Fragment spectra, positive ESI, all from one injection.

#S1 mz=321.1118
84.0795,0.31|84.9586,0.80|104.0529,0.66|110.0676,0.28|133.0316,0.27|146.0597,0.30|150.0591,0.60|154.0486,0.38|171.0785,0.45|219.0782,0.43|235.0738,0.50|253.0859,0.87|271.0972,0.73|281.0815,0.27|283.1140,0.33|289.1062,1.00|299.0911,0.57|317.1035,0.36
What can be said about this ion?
Composition C12H21N2O6S+; not identified further. This scan alone may not settle the call. Elutes at 1.6 min.

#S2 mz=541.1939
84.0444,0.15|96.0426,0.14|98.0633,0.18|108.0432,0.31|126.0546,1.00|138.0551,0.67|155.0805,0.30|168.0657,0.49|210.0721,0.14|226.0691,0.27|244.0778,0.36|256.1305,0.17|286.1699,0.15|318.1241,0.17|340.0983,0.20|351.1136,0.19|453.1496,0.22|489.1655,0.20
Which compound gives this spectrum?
Small ions: 168.0657 C8H10NO3+, 138.0551 C7H8NO2+, 84.0444 C4H6NO+. Elutes at 2.2 min.

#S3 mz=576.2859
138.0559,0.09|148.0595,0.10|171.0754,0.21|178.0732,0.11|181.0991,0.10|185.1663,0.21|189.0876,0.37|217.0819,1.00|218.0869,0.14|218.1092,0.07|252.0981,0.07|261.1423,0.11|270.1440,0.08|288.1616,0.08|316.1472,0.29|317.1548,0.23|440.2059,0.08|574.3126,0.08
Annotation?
Likely formula C24H41N5O11 ([M+H]+, ion C24H42N5O11+). This scan alone may not settle the call. Estimated probability 0.72. Elutes at 2.0 min.
Peak formulas, by exact mass: 148.0595 = C5H10NO4+; 171.0754 = C7H11N2O3+; 189.0876 = C7H13N2O4+; 217.0819 = C8H13N2O5+; 252.0981 = C11H14N3O4+; 270.1440 = C12H20N3O4+; 317.1548 = C10H25N2O9+
Ranked candidates for C24H41N5O11 [M+H]+: 13% CC(C)CC(NC(=O)C(NC(=O)C(NC(=O)C(N)CC(=O)O)C(C)O)C(C)C)C(=O)NC(CCC(=O)O)C(=O)O; 87% none of these

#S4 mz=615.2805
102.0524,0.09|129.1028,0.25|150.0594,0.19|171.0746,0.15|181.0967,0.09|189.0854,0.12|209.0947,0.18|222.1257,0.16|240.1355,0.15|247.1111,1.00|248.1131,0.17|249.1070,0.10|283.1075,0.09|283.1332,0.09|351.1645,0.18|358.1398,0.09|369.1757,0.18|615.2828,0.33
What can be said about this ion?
Likely formula C26H42N6O9S ([M+H]+, ion C26H43N6O9S+). Class: Polypeptides. This scan alone may not settle the call. Estimated probability 0.88. Elutes at 1.4 min.
Peak formulas, by exact mass: 129.1028 = C6H13N2O+; 171.0746 = C5H9N5O2+•; 181.0967 = C9H13N2O2+; 249.1070 = C9H17N2O6+; 369.1757 = C16H25N4O6+; 615.2828 = C26H43N6O9S+ (precursor)
Ranked candidates for C26H42N6O9S [M+H]+: 17% CSCCC(NC(=O)C1CCCN1C(=O)C(CCC(=O)O)NC(=O)C(CCCCN)NC(=O)C1CCC(=O)N1)C(=O)O (in silico); 83% none of these

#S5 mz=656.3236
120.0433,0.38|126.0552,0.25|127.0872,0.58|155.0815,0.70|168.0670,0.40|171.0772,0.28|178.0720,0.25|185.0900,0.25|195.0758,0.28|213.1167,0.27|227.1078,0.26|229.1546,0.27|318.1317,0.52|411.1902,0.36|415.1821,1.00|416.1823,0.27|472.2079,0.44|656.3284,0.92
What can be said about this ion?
Small ions: 127.0872 C6H11N2O+, 126.0552 C6H8NO2+. Elutes at 2.2 min.

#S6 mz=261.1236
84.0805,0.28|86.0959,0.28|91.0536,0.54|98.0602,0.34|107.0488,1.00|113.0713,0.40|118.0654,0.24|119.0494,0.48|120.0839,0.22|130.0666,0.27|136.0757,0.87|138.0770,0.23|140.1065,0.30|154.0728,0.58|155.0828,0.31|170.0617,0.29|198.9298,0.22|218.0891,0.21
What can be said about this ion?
Tentatively cyclo(tyrosyl-prolyl), O=C1NC(Cc2ccc(O)cc2)C(=O)N2CCCC12 or a related isomer (C14H16N2O3, [M+H]+). Estimated probability 0.58. Elutes at 1.6 min.
Peak formulas, by exact mass: 84.0805 = C5H10N+; 86.0959 = C5H12N+; 91.0536 = C7H7+; 98.0602 = C5H8NO+; 107.0488 = C7H7O+; 113.0713 = C5H9N2O+; 118.0654 = C8H8N+; 119.0494 = C8H7O+; 136.0757 = C8H10NO+; 140.1065 = C8H14NO+; 154.0728 = C7H10N2O2+•
Ranked candidates for C14H16N2O3 [M+H]+: 58% cyclo(tyrosyl-prolyl), O=C1NC(Cc2ccc(O)cc2)C(=O)N2CCCC12; 42% none of these

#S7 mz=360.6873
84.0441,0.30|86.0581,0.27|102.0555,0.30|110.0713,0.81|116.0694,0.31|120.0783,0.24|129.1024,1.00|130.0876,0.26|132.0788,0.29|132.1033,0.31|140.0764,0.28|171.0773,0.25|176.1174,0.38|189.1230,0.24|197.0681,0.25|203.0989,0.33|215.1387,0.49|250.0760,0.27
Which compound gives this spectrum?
Small ions: 129.1024 C6H13N2O+, 102.0555 C4H8NO2+, 84.0441 C4H6NO+. Commonly read as 84.0441 (glutamate or glutamine fragment), though other structures fit. Elutes at 1.7 min.

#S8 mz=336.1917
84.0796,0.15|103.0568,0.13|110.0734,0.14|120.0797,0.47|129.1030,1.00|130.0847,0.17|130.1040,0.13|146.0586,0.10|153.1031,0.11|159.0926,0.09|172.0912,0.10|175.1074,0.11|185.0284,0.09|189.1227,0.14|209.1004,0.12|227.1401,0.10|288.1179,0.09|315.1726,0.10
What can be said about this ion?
Ion formula probably C17H26N3O4+. Estimated probability 0.69. Elutes at 1.9 min.
Peak formulas, by exact mass: 120.0797 = C8H10N+; 129.1030 = C6H13N2O+; 175.1074 = C7H15N2O3+; 189.1227 = C8H17N2O3+; 227.1401 = C11H19N2O3+
Ranked candidates for C17H25N3O4 [M+H]+: 15% CC(=O)NC(Cc1ccccc1)C(=O)NC(CCCCN)C(=O)O; 85% none of these

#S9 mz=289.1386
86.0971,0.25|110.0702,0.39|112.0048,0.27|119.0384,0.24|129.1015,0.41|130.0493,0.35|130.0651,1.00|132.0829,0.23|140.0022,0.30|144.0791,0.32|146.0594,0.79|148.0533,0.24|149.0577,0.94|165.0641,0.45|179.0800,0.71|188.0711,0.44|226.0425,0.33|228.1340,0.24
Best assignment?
Small ions: 130.0651 C9H8N+, 130.0493 C5H8NO3+, 86.0971 C5H12N+. Commonly read as 130.0651 (indole methylene), 86.0971 (leucine or isoleucine immonium), though other structures fit. Elutes at 2.3 min.

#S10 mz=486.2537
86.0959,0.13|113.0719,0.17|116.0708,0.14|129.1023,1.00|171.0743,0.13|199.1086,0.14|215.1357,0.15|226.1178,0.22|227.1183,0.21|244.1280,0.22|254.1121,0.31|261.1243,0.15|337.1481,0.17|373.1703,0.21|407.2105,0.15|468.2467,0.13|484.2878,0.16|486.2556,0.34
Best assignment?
Small ions: 129.1023 C6H13N2O+, 116.0708 C5H10NO2+, 86.0959 C5H12N+. Elutes at 1.3 min.

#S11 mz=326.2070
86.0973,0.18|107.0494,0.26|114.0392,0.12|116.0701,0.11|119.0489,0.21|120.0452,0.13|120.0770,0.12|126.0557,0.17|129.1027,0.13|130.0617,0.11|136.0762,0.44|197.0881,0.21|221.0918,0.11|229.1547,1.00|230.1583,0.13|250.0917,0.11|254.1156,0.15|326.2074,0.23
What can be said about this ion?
Ion formula probably C16H28N3O4+. Estimated probability 0.53. Elutes at 1.9 min.
Peak formulas, by exact mass: 86.0973 = C5H12N+; 107.0494 = C7H7O+; 116.0701 = C5H10NO2+; 119.0489 = C8H7O+; 120.0452 = C7H6NO+; 120.0770 = C3H10N3O2+; 126.0557 = C6H8NO2+; 129.1027 = C6H13N2O+; 130.0617 = C4H8N3O2+; 136.0762 = C8H10NO+; 229.1547 = C11H21N2O3+; 326.2074 = C16H28N3O4+ (precursor)
Ranked candidates for C16H27N3O4 [M+H]+: 19% CC(C)C(NC(=O)C1CCN(C(=O)C2CCCN2)CC1)C(=O)O; 4% Pro-Leu-Pro, CC(C)CC(NC(=O)C1CCCN1)C(=O)N1CCCC1C(=O)O; 77% none of these

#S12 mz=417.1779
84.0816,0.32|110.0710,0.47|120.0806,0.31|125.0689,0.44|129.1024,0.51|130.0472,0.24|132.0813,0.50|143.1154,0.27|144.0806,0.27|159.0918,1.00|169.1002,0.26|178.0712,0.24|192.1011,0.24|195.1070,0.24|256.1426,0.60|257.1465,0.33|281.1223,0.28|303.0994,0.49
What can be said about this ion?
Small ions: 169.1002 C13H13+, 144.0806 C10H10N+, 132.0813 C9H10N+, 129.1024 C6H13N2O+, 120.0806 C8H10N+, 84.0816 C5H10N+. Commonly read as 120.0806 (phenylalanine immonium), 84.0816 (lysine or pipecolate immonium), though other structures fit. Elutes at 1.7 min.

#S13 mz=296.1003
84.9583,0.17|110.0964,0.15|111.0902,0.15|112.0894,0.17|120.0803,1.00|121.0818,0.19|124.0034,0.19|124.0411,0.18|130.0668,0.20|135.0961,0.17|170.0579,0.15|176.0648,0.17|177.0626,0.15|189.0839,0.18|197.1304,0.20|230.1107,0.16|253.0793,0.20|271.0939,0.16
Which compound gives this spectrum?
Ion formula probably C14H15N3NaO3+. Another ion of the same compound would help confirm this. Elutes at 1.6 min.

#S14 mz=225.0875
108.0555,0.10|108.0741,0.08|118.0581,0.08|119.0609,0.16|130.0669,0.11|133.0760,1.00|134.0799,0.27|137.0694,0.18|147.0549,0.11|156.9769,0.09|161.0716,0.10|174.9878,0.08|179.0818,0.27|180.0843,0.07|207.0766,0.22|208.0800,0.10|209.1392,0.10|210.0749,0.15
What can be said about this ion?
Likely formula C10H12N2O4 ([M+H]+, ion C10H13N2O4+). Estimated probability 0.83. Elutes at 1.5 min.
Peak formulas, by exact mass: 119.0609 = C7H7N2+; 133.0760 = C8H9N2+; 147.0549 = C8H7N2O+; 161.0716 = C9H9N2O+; 179.0818 = C9H11N2O2+; 207.0766 = C10H11N2O3+
Ranked candidates for C10H12N2O4 [M+H]+: 31% 3-[5-(2-carboxyethyl)pyrazin-2-yl]propanoic acid, O=C(O)CCc1cnc(CCC(=O)O)cn1; 3% 2-[4-(carboxymethylamino)anilino]acetic acid, O=C(O)CNc1ccc(NCC(=O)O)cc1; 66% none of these

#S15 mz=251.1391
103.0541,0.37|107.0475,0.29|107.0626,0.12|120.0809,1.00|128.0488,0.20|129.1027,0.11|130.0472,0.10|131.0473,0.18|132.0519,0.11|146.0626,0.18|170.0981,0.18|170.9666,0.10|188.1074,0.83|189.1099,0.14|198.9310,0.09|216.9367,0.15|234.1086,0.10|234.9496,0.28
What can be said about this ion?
Composition C13H19N2O3+; not identified further. This scan alone may not settle the call. Estimated probability 0.95. Elutes at 1.4 min.
Peak formulas, by exact mass: 103.0541 = C8H7+; 120.0809 = C8H10N+; 128.0488 = C9H6N+; 129.1027 = C6H13N2O+; 188.1074 = C12H14NO+

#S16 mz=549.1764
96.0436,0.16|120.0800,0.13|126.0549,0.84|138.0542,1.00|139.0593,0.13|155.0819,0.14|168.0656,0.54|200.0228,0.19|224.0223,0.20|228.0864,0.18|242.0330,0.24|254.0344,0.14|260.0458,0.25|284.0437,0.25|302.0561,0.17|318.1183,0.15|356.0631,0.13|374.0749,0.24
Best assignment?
Small ions: 120.0800 C8H10N+. Elutes at 2.2 min.

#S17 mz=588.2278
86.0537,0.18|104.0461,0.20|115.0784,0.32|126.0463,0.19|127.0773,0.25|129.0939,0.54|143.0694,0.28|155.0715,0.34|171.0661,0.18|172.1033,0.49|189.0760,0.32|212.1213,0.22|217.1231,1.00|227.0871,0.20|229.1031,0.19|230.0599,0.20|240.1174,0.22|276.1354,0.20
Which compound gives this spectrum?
Not annotated. Elutes at 2.4 min.

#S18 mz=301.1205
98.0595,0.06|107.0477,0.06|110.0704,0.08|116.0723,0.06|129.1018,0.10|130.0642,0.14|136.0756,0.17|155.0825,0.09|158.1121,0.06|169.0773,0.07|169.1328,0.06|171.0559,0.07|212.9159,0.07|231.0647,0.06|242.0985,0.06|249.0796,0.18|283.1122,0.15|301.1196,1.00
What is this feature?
Mass differences fit C5H8O4 to 169.0773. Small ions: 130.0642 C9H8N+, 110.0704 C5H8N3+. Commonly read as 130.0642 (indole methylene), 110.0704 (histidine immonium), though other structures fit. Elutes at 1.5 min.

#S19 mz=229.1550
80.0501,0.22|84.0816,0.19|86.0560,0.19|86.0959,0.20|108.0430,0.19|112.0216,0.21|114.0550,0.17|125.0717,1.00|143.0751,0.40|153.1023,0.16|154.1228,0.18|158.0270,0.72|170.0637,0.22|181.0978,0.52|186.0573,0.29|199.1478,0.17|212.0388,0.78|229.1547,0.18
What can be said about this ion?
Ion formula probably C11H21N2O3+. This spectrum alone may not be enough to confirm it. Some main peaks are unassigned, so the spectrum may be mixed. Elutes at 2.0 min.

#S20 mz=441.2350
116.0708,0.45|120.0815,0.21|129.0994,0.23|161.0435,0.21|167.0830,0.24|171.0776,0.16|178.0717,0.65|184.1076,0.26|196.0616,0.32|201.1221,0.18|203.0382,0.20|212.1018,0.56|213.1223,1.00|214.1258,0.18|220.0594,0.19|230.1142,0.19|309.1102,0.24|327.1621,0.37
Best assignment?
Small ions: 120.0815 C8H10N+, 116.0708 C5H10NO2+. Commonly read as 120.0815 (phenylalanine immonium), though other structures fit. Elutes at 2.2 min.

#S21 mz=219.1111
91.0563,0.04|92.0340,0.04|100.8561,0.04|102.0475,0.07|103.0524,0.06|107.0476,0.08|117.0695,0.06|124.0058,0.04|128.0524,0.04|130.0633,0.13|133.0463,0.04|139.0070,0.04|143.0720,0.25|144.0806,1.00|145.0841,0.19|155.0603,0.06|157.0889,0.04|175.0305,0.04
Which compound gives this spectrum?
Small ions: 144.0806 C10H10N+, 117.0695 C9H9+. Elutes at 1.6 min.

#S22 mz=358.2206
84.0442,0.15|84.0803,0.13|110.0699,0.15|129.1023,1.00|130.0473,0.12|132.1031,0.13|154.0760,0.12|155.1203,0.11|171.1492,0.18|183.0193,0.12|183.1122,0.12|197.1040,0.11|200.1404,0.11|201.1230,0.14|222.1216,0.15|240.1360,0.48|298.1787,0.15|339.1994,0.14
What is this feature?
Small ions: 129.1023 C6H13N2O+, 84.0803 C5H10N+, 84.0442 C4H6NO+. Commonly read as 84.0442 (glutamate or glutamine fragment), though other structures fit. Elutes at 2.1 min.

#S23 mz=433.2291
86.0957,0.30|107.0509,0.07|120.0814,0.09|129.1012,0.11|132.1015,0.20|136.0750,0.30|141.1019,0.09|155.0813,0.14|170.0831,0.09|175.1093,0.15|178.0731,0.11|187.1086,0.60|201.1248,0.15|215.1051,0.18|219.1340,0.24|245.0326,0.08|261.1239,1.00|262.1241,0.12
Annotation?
Small ions: 120.0814 C8H10N+, 86.0957 C5H12N+. Commonly read as 86.0957 (leucine or isoleucine immonium), though other structures fit. Elutes at 1.6 min.

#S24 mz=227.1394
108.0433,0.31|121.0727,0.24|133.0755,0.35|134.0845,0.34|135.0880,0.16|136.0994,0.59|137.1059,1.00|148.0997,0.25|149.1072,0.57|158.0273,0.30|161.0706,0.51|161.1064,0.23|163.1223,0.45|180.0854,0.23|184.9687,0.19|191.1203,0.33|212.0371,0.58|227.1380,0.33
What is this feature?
Likely formula C11H18N2O3 ([M+H]+, ion C11H19N2O3+). Estimated probability 0.88. Elutes at 1.7 min.
Peak formulas, by exact mass: 108.0433 = C6H6NO+; 133.0755 = C8H9N2+; 134.0845 = C8H10N2+•; 136.0994 = C8H12N2+•; 148.0997 = C9H12N2+•; 149.1072 = C9H13N2+; 161.0706 = C9H9N2O+; 161.1064 = C10H13N2+; 163.1223 = C10H15N2+; 227.1380 = C11H19N2O3+ (precursor)

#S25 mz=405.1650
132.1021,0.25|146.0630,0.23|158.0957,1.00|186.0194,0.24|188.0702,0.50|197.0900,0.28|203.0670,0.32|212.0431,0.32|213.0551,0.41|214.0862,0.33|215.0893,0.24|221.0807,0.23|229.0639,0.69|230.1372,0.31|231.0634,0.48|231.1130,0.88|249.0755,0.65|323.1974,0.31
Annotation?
Small ions: 158.0957 C11H12N+, 132.1021 C6H14NO2+. Elutes at 1.8 min.

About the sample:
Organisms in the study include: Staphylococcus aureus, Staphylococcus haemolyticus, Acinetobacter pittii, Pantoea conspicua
Mass spectrometer: maXis
Extract: 50% methanol
Material: bacterial isolate extract
Method: C18 reversed phase, positive mode, maXis Impact
Project: Metabolome vs Metagenome Project
